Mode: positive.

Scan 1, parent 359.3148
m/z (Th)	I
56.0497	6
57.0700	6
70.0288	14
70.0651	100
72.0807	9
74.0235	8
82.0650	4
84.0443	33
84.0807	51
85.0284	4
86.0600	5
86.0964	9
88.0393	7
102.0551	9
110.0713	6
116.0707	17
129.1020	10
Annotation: Fragments with one fitting formula: 116.0707 C5H10NO2+, 102.0551 C4H8NO2+, 88.0393 C3H6NO2+, 86.0964 C5H12N+, 86.0600 C4H8NO+, 84.0807 C5H10N+, 84.0443 C4H6NO+, 74.0235 C2H4NO2+, 72.0807 C4H10N+, 70.0651 C4H8N+, 70.0288 C3H4NO+, 57.0700 C4H9+, 56.0497 C3H6N+. No confident formula. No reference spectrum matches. Observed at 1.0 min.

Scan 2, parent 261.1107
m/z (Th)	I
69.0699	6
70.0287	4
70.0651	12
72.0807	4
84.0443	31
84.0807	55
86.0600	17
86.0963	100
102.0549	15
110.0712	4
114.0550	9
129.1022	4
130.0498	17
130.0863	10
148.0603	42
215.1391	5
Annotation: Fragments with one fitting formula: 130.0863 C6H12NO2+, 114.0550 C5H8NO2+, 102.0549 C4H8NO2+, 86.0963 C5H12N+, 86.0600 C4H8NO+, 84.0807 C5H10N+, 84.0443 C4H6NO+, 70.0651 C4H8N+, 69.0699 C5H9+. No confident formula. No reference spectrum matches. Observed at 1.1 min.

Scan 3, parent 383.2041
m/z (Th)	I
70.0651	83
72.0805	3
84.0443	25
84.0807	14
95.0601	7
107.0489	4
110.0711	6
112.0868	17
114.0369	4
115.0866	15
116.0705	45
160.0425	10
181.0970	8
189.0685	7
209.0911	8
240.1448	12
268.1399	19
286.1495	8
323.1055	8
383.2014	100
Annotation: Likely formula C16H26N6O5 ([M+H]+, ion C16H27N6O5+). Estimated probability 0.77. Observed at 1.5 min.
Peak formulas, by exact mass: 383.2014: precursor | 286.1495: C11H20N5O4+ (C5H7NO lost) | 268.1399: C11H18N5O3+ | 240.1448: C10H18N5O2+ | 209.0911: C10H13N2O3+ | 181.0970: C9H13N2O2+ | 116.0705: C5H10NO2+ | 115.0866: C5H11N2O+ | 112.0868: C5H10N3+ | 110.0711: C5H8N3+ | 107.0489: C7H7O+ | 95.0601: C5H7N2+ | 84.0807: C5H10N+ | 84.0443: C4H6NO+ | 72.0805: C4H10N+ | 70.0651: C4H8N+
Structure candidates for C16H26N6O5 [M+H]+, most likely first: N=C(N)NCCCC(NC(=O)C1CCC(=O)N1)C(=O)N1CCCC1C(=O)O (in silico) (15%) | other (85%)

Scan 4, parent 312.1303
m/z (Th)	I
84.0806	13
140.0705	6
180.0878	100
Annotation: [M+H]+ of C12H17N5O5; probably N2,N2-Dimethylguanosine, CN(C)c1nc2c(ncn2C2OC(CO)C(O)C2O)c(=O)[nH]1 or a near isomer. Estimated probability 0.73. Observed at 2.3 min.
Peak formulas, by exact mass: 180.0878: C7H10N5O+ | 140.0705: C7H10NO2+ | 84.0806: C5H10N+
Structure candidates for C12H17N5O5 [M+H]+, most likely first: N2,N2-Dimethylguanosine, CN(C)c1nc2c(ncn2C2OC(CO)C(O)C2O)c(=O)[nH]1 (19%) | other (81%)

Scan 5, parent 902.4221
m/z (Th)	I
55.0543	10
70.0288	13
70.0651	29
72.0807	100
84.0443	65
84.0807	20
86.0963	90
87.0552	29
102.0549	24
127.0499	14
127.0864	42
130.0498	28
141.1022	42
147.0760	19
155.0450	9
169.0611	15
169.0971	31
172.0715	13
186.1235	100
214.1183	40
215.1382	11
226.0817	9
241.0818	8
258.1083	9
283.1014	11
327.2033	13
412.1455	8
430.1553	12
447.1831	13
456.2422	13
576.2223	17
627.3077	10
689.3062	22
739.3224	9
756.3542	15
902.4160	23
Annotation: Fragments with one fitting formula: 155.0450 C6H7N2O3+, 147.0760 C5H11N2O3+, 141.1022 C7H13N2O+, 130.0498 C5H8NO3+, 127.0499 C5H7N2O2+, 102.0549 C4H8NO2+, 87.0552 C3H7N2O+, 86.0963 C5H12N+, 84.0807 C5H10N+, 84.0443 C4H6NO+, 72.0807 C4H10N+, 70.0651 C4H8N+, 70.0288 C3H4NO+, 55.0543 C4H7+. No confident formula. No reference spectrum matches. Observed at 3.3 min.

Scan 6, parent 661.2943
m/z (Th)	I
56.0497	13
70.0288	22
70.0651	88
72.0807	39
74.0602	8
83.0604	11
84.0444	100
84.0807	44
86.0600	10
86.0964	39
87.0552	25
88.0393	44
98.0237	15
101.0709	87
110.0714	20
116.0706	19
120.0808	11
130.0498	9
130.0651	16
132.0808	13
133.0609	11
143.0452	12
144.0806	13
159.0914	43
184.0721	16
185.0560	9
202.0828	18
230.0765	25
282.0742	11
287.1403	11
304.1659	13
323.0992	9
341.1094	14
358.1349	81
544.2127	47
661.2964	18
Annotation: Fragments with one fitting formula: 159.0914 C10H11N2+, 144.0806 C10H10N+, 132.0808 C9H10N+, 130.0651 C9H8N+, 130.0498 C5H8NO3+, 120.0808 C8H10N+, 116.0706 C5H10NO2+, 101.0709 C4H9N2O+, 98.0237 C4H4NO2+, 88.0393 C3H6NO2+, 87.0552 C3H7N2O+, 86.0964 C5H12N+, 86.0600 C4H8NO+, 84.0807 C5H10N+, 84.0444 C4H6NO+, 83.0604 C4H7N2+, 74.0602 C3H8NO+, 72.0807 C4H10N+, 70.0651 C4H8N+, 70.0288 C3H4NO+, 56.0497 C3H6N+. No confident formula. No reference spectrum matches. Observed at 3.8 min.

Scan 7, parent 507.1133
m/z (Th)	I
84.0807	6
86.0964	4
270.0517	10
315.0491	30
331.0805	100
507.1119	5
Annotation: Tentatively COc1cc(-c2cc(=O)c3c(O)cc(OC4OC(C(=O)O)C(O)C(O)C4O)cc3o2)cc(O)c1OC or a related isomer (C23H22O13, [M+H]+). Class: Flavonoids. Estimated probability 0.51. Observed at 4.4 min.
Peak formulas, by exact mass: 507.1119: precursor | 331.0805: C17H15O7+ | 315.0491: C16H11O7+ | 270.0517: C15H10O5+•
Structure candidates for C23H22O13 [M+H]+, most likely first: 7-GlcA tricin, COc1cc(-c2cc(=O)c3c(O)cc(OC4OC(C(=O)O)C(O)C(O)C4O)cc3o2)cc(OC)c1O (19%) | COc1cc(-c2cc(=O)c3c(O)cc(OC4OC(C(=O)O)C(O)C(O)C4O)cc3o2)cc(O)c1OC (4%) | other (77%)

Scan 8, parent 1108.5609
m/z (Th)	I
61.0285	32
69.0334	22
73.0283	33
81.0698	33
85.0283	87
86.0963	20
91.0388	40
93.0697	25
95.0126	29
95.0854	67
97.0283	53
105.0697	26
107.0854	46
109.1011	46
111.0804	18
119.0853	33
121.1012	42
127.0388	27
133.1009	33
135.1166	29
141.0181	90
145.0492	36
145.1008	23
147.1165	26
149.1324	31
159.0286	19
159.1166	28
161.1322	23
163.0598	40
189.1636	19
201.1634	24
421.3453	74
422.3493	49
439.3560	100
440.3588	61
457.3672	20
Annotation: Fragments with one fitting formula: 161.1322 C12H17+, 159.1166 C12H15+, 149.1324 C11H17+, 147.1165 C11H15+, 145.1008 C11H13+, 135.1166 C10H15+, 133.1009 C10H13+, 121.1012 C9H13+, 119.0853 C9H11+, 111.0804 C7H11O+, 109.1011 C8H13+, 107.0854 C8H11+, 105.0697 C8H9+, 95.0854 C7H11+, 95.0126 C5H3O2+, 93.0697 C7H9+, 91.0388 C3H7O3+, 86.0963 C5H12N+, 85.0283 C4H5O2+, 81.0698 C6H9+, 73.0283 C3H5O2+, 61.0285 C2H5O2+. No confident formula. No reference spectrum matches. Observed at 4.5 min.

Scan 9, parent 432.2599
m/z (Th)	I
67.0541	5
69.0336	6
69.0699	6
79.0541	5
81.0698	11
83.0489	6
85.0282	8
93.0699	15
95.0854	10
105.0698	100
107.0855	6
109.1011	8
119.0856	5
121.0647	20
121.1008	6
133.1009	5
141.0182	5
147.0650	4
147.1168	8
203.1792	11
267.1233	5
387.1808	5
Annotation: Tentatively Tentoxin, CC(C)CC1NC(=O)C(C)N(C)C(=O)CNC(=O)C(=Cc2ccccc2)N(C)C1=O or a related isomer (C22H30N4O4, [M+NH4]+). This spectrum alone may not be enough to confirm it. Estimated probability 0.52. Observed at 6.1 min.
Peak formulas, by exact mass: 203.1792: C15H23+ | 147.1168: C11H15+ | 147.0650: C6H11O4+ | 141.0182: C6H5O4+ | 133.1009: C10H13+ | 121.1008: C9H13+ | 121.0647: C8H9O+ | 119.0856: C9H11+ | 109.1011: C8H13+ | 107.0855: C8H11+ | 105.0698: C8H9+ | 95.0854: C7H11+ | 93.0699: C7H9+ | 85.0282: C4H5O2+ | 83.0489: C5H7O+ | 81.0698: C6H9+ | 79.0541: C6H7+ | 69.0699: C5H9+ | 69.0336: C4H5O+ | 67.0541: C5H7+
Structure candidates for C22H30N4O4 [M+NH4]+, most likely first: Tentoxin, CC(C)CC1NC(=O)C(C)N(C)C(=O)CNC(=O)C(=Cc2ccccc2)N(C)C1=O (26%) | other (74%)

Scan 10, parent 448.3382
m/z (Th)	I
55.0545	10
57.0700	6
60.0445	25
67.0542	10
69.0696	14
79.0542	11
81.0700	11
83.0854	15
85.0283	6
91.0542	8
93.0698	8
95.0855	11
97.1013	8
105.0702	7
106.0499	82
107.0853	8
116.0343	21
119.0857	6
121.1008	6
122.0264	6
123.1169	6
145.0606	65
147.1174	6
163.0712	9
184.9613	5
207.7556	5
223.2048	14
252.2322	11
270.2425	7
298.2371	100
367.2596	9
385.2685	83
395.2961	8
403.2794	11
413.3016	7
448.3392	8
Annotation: Mass differences fit C2H7N to 403.2794. Fragments with one fitting formula: 147.1174 C11H15+, 145.0606 C5H9N2O3+, 123.1169 C9H15+, 121.1008 C9H13+, 119.0857 C9H11+, 116.0343 C4H6NO3+, 107.0853 C8H11+, 106.0499 C3H8NO3+, 105.0702 C8H9+, 97.1013 C7H13+, 95.0855 C7H11+, 93.0698 C7H9+, 91.0542 C7H7+, 85.0283 C4H5O2+, 83.0854 C6H11+, 81.0700 C6H9+, 79.0542 C6H7+, 69.0696 C5H9+, 67.0542 C5H7+, 60.0445 C2H6NO+, 57.0700 C4H9+, 55.0545 C4H7+. Formula candidates: C22H46N3O6+ 0.30. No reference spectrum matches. Observed at 6.9 min.

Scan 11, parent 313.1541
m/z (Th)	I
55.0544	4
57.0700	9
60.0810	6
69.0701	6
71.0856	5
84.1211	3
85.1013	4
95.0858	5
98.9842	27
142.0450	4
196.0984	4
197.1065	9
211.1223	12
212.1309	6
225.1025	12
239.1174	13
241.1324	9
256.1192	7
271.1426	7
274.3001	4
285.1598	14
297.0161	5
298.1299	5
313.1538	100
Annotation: Mass differences fit CO to 285.1598, C2H2O to 271.1426. Fragments with one fitting formula: 95.0858 C7H11+, 85.1013 C6H13+, 71.0856 C5H11+, 69.0701 C5H9+, 60.0810 C3H10N+, 57.0700 C4H9+, 55.0544 C4H7+. No confident formula. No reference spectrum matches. Observed at 7.3 min.

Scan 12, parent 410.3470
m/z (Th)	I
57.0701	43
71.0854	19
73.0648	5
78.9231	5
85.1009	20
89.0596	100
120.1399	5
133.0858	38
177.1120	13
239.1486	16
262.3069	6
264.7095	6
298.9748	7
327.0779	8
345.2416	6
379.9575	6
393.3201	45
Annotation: Tentatively 2-[2-[2-[2-(2-undecoxyethoxy)ethoxy]ethoxy]ethoxy]ethanol, CCCCCCCCCCCOCCOCCOCCOCCOCCO or a related isomer (C21H44O6, [M+NH4]+). Class: Organooxygen compounds. Estimated probability 0.56. Observed at 7.8 min.
Peak formulas, by exact mass: 393.3201: C21H45O6+ (NH3 lost) | 239.1486: C10H23O6+ | 85.1009: C6H13+ | 73.0648: C4H9O+ | 71.0854: C5H11+ | 57.0701: C4H9+
Structure candidates for C21H44O6 [M+NH4]+, most likely first: 2-[2-[2-[2-(2-undecoxyethoxy)ethoxy]ethoxy]ethoxy]ethanol, CCCCCCCCCCCOCCOCCOCCOCCOCCO (56%) | CC(C)CCCCCCCCOCCOCCOCCOCCOCCO (6%) | CCCCCCCC(C)CCOCCOCCOCCOCCOCCO (5%) | CCC(C)CCCCCCCOCCOCCOCCOCCOCCO (5%) | other (28%)

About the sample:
Source: Mus musculus
Mass spectrometer: Q Exactive
Study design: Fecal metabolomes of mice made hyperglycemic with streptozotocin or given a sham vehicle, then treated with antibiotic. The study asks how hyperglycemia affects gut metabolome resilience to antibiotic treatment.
Material: feces
Method: Q Exactive
Strain: C57BL/6J
Study: Hyperglycemic Gut Antibiotic Resilience
